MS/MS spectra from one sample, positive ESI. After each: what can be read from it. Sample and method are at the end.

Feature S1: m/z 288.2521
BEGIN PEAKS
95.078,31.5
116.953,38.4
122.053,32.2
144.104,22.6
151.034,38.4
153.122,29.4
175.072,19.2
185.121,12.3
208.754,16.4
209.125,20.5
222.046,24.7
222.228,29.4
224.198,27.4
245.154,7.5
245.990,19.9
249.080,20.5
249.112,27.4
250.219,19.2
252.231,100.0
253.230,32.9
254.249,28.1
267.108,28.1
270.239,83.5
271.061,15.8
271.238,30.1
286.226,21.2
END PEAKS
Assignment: Best ion formula, uncertain: C16H34NO3+. A better scan would help confirm this. Some main peaks are unassigned, so the spectrum may be mixed. RT 267 s.

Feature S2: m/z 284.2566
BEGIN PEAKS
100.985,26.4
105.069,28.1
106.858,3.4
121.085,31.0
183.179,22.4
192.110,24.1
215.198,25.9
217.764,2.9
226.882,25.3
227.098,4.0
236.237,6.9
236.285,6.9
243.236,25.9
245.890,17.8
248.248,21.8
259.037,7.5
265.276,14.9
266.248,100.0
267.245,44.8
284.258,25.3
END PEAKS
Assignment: Best ion formula, uncertain: C17H34NO2+. A better scan would help confirm this. RT 284 s.

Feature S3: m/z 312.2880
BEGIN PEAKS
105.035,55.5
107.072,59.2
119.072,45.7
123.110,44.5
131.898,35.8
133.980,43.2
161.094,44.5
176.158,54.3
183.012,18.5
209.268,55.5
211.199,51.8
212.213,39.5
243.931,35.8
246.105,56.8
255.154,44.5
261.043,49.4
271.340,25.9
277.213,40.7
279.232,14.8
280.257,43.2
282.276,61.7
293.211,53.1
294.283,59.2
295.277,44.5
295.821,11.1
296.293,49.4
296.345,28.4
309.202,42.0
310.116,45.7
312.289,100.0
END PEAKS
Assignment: Best ion formula, uncertain: C19H38NO2+. A better scan would help confirm this. Some main peaks are unassigned, so the spectrum may be mixed. RT 317 s.

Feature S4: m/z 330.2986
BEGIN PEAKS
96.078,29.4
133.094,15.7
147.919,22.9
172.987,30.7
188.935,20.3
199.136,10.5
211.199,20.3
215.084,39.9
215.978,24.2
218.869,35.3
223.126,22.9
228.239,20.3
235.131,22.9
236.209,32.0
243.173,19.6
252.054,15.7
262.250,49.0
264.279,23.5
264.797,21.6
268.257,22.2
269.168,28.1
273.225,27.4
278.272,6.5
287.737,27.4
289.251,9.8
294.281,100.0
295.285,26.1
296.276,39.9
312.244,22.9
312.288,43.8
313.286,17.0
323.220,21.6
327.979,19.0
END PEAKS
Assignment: Best ion formula, uncertain: C19H40NO3+. A better scan would help confirm this. Some main peaks are unassigned, so the spectrum may be mixed. RT 314 s.

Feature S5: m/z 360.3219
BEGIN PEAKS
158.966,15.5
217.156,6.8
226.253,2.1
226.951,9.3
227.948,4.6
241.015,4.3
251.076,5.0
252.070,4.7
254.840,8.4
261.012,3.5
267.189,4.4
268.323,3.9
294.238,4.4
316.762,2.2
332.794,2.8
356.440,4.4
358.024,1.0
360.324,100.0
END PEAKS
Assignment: Best ion formula, uncertain: C22H43NNaO+. Another ion of the same compound would help confirm this. RT 519 s.

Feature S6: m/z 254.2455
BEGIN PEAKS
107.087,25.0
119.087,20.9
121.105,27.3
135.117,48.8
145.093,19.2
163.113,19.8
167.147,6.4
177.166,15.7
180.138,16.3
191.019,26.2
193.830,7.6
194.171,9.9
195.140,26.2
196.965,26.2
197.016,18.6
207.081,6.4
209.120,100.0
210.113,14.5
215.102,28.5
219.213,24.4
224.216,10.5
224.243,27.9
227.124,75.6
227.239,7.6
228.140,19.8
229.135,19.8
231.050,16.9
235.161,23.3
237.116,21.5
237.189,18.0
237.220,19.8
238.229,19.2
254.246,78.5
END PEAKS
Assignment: Best ion formula, uncertain: C16H32NO+. A better scan would help confirm this. Some main peaks are unassigned, so the spectrum may be mixed. RT 307 s.

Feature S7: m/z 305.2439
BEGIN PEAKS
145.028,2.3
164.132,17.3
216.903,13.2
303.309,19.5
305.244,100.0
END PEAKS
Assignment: Best ion formula, uncertain: C18H34NaO2+. Another ion of the same compound would help confirm this. RT 518 s.

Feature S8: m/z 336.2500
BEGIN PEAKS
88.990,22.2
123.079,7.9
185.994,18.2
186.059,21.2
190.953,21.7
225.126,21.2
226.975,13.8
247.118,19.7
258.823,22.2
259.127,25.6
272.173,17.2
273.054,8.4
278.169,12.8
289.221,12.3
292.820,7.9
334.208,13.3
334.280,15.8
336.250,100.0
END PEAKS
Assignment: Best ion formula, uncertain: C18H35NNaO3+. Another ion of the same compound would help confirm this. Some main peaks are unassigned, so the spectrum may be mixed. RT 280 s.

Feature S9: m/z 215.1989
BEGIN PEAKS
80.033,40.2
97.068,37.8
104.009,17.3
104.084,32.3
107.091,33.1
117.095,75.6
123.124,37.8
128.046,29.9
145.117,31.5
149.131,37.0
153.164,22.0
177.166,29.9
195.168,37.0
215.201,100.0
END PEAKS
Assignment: Best ion formula, uncertain: C13H27O2+. A better scan would help confirm this. Some main peaks are unassigned, so the spectrum may be mixed. RT 411 s.

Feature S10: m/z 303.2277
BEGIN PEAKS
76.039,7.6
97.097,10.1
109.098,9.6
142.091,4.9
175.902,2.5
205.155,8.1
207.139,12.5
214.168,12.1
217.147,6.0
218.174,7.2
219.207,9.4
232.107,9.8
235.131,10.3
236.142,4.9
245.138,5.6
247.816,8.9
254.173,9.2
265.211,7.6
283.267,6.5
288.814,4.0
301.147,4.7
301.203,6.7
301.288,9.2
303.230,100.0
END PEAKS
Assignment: Best ion formula, uncertain: C18H32NaO2+. Another ion of the same compound would help confirm this. RT 459 s.

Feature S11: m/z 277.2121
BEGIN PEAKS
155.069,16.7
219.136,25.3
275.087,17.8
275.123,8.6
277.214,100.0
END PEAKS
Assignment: Best ion formula, uncertain: C16H30NaO2+. Another ion of the same compound would help confirm this. RT 482 s.

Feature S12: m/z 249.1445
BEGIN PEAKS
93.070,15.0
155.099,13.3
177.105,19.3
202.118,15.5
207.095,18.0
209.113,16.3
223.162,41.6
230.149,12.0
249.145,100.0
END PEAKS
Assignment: Best ion formula, uncertain: C13H22NaO3+. Another ion of the same compound would help confirm this. RT 319 s.

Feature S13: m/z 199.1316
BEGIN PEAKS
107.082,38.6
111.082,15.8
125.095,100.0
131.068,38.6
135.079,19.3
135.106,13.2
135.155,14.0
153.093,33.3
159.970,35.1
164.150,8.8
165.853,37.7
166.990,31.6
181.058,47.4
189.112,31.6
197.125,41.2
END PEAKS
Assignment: Best ion formula, uncertain: C11H19O3+. Another ion of the same compound would help confirm this. Some main peaks are unassigned, so the spectrum may be mixed. RT 268 s.

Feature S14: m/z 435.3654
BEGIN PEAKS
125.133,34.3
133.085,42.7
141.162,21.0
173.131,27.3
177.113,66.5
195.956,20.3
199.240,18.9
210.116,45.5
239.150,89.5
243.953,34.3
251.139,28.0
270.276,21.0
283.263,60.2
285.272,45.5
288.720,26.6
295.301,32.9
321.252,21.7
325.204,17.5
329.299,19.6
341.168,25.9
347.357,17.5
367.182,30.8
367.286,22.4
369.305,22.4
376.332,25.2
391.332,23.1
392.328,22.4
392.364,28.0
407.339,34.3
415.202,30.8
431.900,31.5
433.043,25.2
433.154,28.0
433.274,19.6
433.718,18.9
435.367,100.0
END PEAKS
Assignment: Best ion formula, uncertain: C24H51O6+. A better scan would help confirm this. Some main peaks are unassigned, so the spectrum may be mixed. RT 454 s.

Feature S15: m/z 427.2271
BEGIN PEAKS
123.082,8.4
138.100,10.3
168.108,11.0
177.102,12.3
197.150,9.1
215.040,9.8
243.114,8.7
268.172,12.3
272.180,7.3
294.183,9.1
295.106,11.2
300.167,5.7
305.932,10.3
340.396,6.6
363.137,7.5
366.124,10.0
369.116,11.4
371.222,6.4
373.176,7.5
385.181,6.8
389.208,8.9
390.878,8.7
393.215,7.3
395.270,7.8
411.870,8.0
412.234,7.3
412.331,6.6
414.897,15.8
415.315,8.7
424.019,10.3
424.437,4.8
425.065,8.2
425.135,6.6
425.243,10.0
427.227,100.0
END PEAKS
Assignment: Best ion formula, uncertain: C21H34F2NaO5+. Another ion of the same compound would help confirm this. RT 257 s.

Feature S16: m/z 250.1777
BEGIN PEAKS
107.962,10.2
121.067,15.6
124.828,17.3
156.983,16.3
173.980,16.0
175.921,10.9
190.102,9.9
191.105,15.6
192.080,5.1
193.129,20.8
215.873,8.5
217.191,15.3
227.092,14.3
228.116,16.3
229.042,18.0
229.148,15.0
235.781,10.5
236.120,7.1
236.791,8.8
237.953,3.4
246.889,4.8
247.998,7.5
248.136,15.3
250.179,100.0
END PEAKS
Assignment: Best ion formula, uncertain: C13H25NNaO2+. Another ion of the same compound would help confirm this. Some main peaks are unassigned, so the spectrum may be mixed. RT 274 s.

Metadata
Organism: Homo sapiens
Acquired on: maXis
Preparation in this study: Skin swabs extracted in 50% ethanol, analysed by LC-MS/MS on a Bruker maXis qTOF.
Study design: Skin swab samples were collected from 17 facial spots of one volunteer every day for 10 days to map the skin surface chemistry over time. Beauty products used by the subject were also analysed to relate skin molecules to product exposure.
Material: facial skin swab
Time: day 1
Project: 3D molecular analysis of skin surface Time Course -man-Face. MS/MS Data
Repository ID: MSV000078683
